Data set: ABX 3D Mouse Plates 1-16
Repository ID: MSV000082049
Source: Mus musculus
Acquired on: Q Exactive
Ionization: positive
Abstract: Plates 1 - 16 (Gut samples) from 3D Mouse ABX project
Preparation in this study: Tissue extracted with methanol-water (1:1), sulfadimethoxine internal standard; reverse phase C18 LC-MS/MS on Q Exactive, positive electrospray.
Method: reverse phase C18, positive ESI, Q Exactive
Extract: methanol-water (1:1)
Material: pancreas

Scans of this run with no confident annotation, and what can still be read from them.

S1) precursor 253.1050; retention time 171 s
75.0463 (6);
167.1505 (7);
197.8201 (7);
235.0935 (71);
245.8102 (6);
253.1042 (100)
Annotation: Best ion formula, uncertain: C11H18NaO5+. Confidence 0.64.
Peak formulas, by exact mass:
- 253.1042 C11H18NaO5+ precursor
- 235.0935 C11H16NaO4+ (loss of H2O)

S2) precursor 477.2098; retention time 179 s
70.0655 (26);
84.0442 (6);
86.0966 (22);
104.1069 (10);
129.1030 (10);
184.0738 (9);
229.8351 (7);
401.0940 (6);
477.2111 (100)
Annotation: By mass alone: 129.1030 C6H13N2O+, 104.1069 C5H14NO+, 86.0966 C5H12N+, 84.0442 C4H6NO+, 70.0655 C4H8N+. Often a marker: 104.1069 (choline), 84.0442 (glutamate or glutamine fragment), 70.0655 (proline immonium); isomers are possible. No formula scored well. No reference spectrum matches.

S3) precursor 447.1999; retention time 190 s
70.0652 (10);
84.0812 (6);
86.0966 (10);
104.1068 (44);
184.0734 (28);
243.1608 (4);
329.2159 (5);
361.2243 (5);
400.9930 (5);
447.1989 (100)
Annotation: By mass alone: 104.1068 C5H14NO+, 86.0966 C5H12N+, 84.0812 C5H10N+, 70.0652 C4H8N+. Often a marker: 104.1068 (choline), 70.0652 (proline immonium); isomers are possible. No formula scored well. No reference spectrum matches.

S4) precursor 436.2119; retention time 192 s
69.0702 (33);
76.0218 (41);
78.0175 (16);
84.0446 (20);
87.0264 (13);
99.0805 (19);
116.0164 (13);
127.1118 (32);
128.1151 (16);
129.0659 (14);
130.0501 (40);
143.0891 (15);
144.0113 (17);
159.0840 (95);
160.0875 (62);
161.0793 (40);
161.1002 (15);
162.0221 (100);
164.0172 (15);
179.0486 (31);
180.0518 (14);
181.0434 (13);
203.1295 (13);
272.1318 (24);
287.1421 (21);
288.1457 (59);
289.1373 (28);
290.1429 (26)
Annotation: C18H34N3O7S+; most likely C18H33N3O7S as [M+H]+. No structure assigned. Class: Carboxylic acids and derivatives. A better scan would help confirm this. Confidence 0.85.
Peak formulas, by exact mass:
- 290.1429 C13H24NO4S+
- 289.1373 C16H21N2OS+
- 288.1457 C13H22NO6+
- 287.1421 C13H23N2O3S+
- 272.1318 C13H22NO3S+
- 181.0434 C8H9N2OS+
- 164.0172 C8H6NOS+
- 162.0221 C5H8NO3S+
- 161.1002 C8H17OS+
- 160.0875 C9H10N3+
- 159.0840 C8H15OS+
- 144.0113 C5H6NO2S+
- 143.0891 C8H15S+
- 130.0501 C5H8NO3+
- 129.0659 C5H9N2O2+
- 127.1118 C8H15O+
- 116.0164 C4H6NOS+
- 99.0805 C6H11O+
- 87.0264 C4H7S+
- 84.0446 C4H6NO+
- 76.0218 C2H6NS+
- 69.0702 C5H9+

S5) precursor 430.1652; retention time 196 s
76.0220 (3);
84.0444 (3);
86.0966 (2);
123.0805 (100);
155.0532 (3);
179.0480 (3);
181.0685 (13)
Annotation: By mass alone: 123.0805 C8H11O+. Candidate ion formulas, none certain: C18H28N3O7S+ (83% of fragment height). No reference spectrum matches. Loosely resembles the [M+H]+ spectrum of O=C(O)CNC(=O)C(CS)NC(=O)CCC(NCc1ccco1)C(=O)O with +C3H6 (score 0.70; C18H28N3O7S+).

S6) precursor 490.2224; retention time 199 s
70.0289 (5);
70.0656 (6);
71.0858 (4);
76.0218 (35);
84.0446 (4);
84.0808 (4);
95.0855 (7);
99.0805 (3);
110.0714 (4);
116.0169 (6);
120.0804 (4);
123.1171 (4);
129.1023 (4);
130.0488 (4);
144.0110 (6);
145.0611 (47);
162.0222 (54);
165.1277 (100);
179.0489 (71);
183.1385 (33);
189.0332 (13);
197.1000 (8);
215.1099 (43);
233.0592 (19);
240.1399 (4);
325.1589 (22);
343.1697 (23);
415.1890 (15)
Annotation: C21H36N3O8S+; most likely C21H35N3O8S as [M+H]+. No structure assigned. Class: Carboxylic acids and derivatives. Confidence 0.79.
Peak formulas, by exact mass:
- 415.1890 C19H31N2O6S+ (loss of C2H5NO2)
- 343.1697 C16H27N2O4S+
- 325.1589 C16H25N2O3S+
- 215.1099 C11H19O2S+
- 197.1000 C11H17OS+
- 183.1385 C11H19O2+
- 165.1277 C11H17O+
- 162.0222 C5H8NO3S+
- 145.0611 C5H9N2O3+
- 144.0110 C5H6NO2S+
- 116.0169 C4H6NOS+
- 95.0855 C7H11+
- 84.0446 C4H6NO+
- 76.0218 C2H6NS+
- 70.0656 C4H8N+
- 70.0289 C3H4NO+

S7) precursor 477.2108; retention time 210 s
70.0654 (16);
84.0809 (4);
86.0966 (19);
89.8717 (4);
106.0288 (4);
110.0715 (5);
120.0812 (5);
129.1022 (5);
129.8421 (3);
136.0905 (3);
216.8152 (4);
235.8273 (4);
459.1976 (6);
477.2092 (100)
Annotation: By mass alone: 129.1022 C6H13N2O+, 120.0812 C8H10N+, 110.0715 C5H8N3+, 86.0966 C5H12N+, 84.0809 C5H10N+, 70.0654 C4H8N+. Often a marker: 120.0812 (phenylalanine immonium), 110.0715 (histidine immonium), 86.0966 (leucine or isoleucine immonium); isomers are possible. Candidate ion formulas, none certain: C27H27F2N4O2+ (69% of fragment height). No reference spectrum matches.

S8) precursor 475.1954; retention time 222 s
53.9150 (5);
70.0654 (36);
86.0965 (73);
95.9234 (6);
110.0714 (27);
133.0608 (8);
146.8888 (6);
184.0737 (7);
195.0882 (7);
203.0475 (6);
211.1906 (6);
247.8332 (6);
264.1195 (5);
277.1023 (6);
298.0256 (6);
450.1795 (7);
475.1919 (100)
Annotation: By mass alone: 110.0714 C5H8N3+, 86.0965 C5H12N+, 70.0654 C4H8N+. Often a marker: 110.0714 (histidine immonium), 70.0654 (proline immonium); isomers are possible. No formula scored well. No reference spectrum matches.

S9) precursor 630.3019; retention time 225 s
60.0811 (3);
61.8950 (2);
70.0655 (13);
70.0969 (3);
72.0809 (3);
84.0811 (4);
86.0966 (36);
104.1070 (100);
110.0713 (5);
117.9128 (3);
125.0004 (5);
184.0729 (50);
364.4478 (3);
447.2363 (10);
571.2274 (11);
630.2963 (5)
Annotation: Mass differences fit C3H9N to 571.2274. By mass alone: 104.1070 C5H14NO+, 86.0966 C5H12N+, 70.0655 C4H8N+. Often a marker: 104.1070 (choline); isomers are possible. Candidate ion formulas, none certain: C32H44N3O10+ (83% of fragment height). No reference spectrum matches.

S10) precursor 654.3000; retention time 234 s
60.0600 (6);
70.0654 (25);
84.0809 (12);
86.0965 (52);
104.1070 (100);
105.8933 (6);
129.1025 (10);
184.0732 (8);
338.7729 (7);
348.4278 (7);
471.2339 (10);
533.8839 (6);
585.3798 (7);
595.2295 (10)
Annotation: By mass alone: 129.1025 C6H13N2O+, 104.1070 C5H14NO+, 86.0965 C5H12N+, 84.0809 C5H10N+, 70.0654 C4H8N+. Often a marker: 104.1070 (choline), 70.0654 (proline immonium); isomers are possible. No formula scored well. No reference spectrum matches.

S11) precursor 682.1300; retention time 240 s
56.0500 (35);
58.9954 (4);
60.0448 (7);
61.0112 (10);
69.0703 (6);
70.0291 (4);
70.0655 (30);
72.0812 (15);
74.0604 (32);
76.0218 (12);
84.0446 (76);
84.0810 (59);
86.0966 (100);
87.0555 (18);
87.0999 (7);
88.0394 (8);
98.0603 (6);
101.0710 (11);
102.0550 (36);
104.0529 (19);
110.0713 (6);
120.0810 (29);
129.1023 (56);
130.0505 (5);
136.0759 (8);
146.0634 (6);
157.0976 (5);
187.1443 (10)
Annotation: By mass alone: 136.0759 C8H10NO+, 129.1023 C6H13N2O+, 120.0810 C8H10N+, 110.0713 C5H8N3+, 102.0550 C4H8NO2+, 101.0710 C4H9N2O+, 98.0603 C5H8NO+, 88.0394 C3H6NO2+, 87.0555 C3H7N2O+, 86.0966 C5H12N+, 84.0810 C5H10N+, 84.0446 C4H6NO+, 74.0604 C3H8NO+, 72.0812 C4H10N+, 70.0655 C4H8N+, 69.0703 C5H9+, 60.0448 C2H6NO+, 56.0500 C3H6N+. Often a marker: 120.0810 (phenylalanine immonium), 86.0966 (leucine or isoleucine immonium), 84.0810 (lysine or pipecolate immonium); isomers are possible. No formula scored well. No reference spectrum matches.

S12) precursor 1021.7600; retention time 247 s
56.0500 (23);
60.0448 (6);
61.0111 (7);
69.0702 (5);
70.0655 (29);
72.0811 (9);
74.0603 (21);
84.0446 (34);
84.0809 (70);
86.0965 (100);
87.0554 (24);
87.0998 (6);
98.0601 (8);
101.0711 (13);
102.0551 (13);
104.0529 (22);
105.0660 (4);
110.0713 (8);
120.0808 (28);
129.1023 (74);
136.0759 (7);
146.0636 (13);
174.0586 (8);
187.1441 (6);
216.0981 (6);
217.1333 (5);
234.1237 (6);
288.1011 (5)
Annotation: By mass alone: 136.0759 C8H10NO+, 129.1023 C6H13N2O+, 120.0808 C8H10N+, 110.0713 C5H8N3+, 102.0551 C4H8NO2+, 101.0711 C4H9N2O+, 98.0601 C5H8NO+, 87.0554 C3H7N2O+, 86.0965 C5H12N+, 84.0809 C5H10N+, 84.0446 C4H6NO+, 74.0603 C3H8NO+, 72.0811 C4H10N+, 70.0655 C4H8N+, 69.0702 C5H9+, 60.0448 C2H6NO+, 56.0500 C3H6N+. Often a marker: 120.0808 (phenylalanine immonium), 86.0965 (leucine or isoleucine immonium), 84.0809 (lysine or pipecolate immonium); isomers are possible. No formula scored well. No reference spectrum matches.

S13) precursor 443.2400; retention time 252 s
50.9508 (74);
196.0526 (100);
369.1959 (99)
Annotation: Best ion formula, uncertain: C24H36NaO6+. Another ion of the same compound would help confirm this.

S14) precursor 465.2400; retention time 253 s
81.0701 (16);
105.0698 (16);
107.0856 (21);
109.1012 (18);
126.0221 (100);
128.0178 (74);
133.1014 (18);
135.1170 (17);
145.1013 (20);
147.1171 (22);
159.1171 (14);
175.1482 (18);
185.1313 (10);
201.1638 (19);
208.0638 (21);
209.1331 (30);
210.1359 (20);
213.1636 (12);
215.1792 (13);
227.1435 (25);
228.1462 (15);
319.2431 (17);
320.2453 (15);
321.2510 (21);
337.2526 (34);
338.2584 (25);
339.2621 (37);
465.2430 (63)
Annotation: Best ion formula, uncertain: C27H38KO4+. Another ion of the same compound would help confirm this.

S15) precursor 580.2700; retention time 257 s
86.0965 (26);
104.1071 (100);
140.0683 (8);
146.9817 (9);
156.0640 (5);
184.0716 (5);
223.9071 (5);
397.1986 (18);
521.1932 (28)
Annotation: By mass alone: 104.1071 C5H14NO+, 86.0965 C5H12N+. Often a marker: 104.1071 (choline); isomers are possible. No formula scored well. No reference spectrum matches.

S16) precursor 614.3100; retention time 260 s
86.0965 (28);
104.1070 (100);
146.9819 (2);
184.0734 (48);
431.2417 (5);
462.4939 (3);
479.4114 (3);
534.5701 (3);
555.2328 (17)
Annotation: Best ion formula, uncertain: C30H49NO10P+. Class: Glycerophospholipids. Confidence 0.90.
Peak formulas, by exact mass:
- 184.0734 C5H15NO4P+
- 104.1070 C5H14NO+
- 86.0965 C5H12N+

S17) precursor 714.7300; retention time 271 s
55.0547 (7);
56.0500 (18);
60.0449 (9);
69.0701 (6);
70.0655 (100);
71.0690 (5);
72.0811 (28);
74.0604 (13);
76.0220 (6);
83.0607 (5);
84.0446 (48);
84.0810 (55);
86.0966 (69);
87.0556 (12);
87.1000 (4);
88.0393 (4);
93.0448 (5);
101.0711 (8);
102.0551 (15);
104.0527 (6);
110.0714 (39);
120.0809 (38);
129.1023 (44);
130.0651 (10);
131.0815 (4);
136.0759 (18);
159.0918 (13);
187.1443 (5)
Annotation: By mass alone: 159.0918 C10H11N2+, 136.0759 C8H10NO+, 130.0651 C9H8N+, 129.1023 C6H13N2O+, 120.0809 C8H10N+, 110.0714 C5H8N3+, 102.0551 C4H8NO2+, 101.0711 C4H9N2O+, 87.0556 C3H7N2O+, 86.0966 C5H12N+, 84.0810 C5H10N+, 84.0446 C4H6NO+, 74.0604 C3H8NO+, 72.0811 C4H10N+, 70.0655 C4H8N+, 69.0701 C5H9+, 60.0449 C2H6NO+, 56.0500 C3H6N+, 55.0547 C4H7+. Often a marker: 136.0759 (tyrosine immonium), 120.0809 (phenylalanine immonium), 110.0714 (histidine immonium); isomers are possible. No formula scored well. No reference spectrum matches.

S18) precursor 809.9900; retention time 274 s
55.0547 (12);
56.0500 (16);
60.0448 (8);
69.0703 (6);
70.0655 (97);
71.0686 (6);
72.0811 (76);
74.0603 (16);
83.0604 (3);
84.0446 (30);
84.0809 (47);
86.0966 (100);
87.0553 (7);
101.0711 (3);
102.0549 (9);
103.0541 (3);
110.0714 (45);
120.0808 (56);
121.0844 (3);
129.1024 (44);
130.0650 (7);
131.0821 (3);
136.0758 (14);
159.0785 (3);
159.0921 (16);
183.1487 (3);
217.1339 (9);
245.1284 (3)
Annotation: By mass alone: 159.0921 C10H11N2+, 136.0758 C8H10NO+, 130.0650 C9H8N+, 129.1024 C6H13N2O+, 120.0808 C8H10N+, 110.0714 C5H8N3+, 102.0549 C4H8NO2+, 87.0553 C3H7N2O+, 86.0966 C5H12N+, 84.0809 C5H10N+, 84.0446 C4H6NO+, 74.0603 C3H8NO+, 72.0811 C4H10N+, 70.0655 C4H8N+, 69.0703 C5H9+, 60.0448 C2H6NO+, 56.0500 C3H6N+, 55.0547 C4H7+. Often a marker: 159.0921 (tryptophan immonium), 120.0808 (phenylalanine immonium), 110.0714 (histidine immonium); isomers are possible. No formula scored well. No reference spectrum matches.

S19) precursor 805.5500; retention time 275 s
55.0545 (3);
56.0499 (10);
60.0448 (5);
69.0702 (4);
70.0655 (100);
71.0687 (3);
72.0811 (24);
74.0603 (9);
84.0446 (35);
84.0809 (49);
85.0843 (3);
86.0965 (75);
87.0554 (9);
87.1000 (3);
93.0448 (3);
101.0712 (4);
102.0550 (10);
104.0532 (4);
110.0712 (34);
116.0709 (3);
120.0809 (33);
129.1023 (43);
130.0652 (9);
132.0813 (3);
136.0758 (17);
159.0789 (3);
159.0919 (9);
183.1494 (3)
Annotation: By mass alone: 159.0919 C10H11N2+, 136.0758 C8H10NO+, 130.0652 C9H8N+, 129.1023 C6H13N2O+, 120.0809 C8H10N+, 110.0712 C5H8N3+, 102.0550 C4H8NO2+, 87.0554 C3H7N2O+, 86.0965 C5H12N+, 84.0809 C5H10N+, 84.0446 C4H6NO+, 74.0603 C3H8NO+, 72.0811 C4H10N+, 70.0655 C4H8N+, 56.0499 C3H6N+. Often a marker: 136.0758 (tyrosine immonium), 120.0809 (phenylalanine immonium), 110.0712 (histidine immonium); isomers are possible. No formula scored well. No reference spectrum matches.
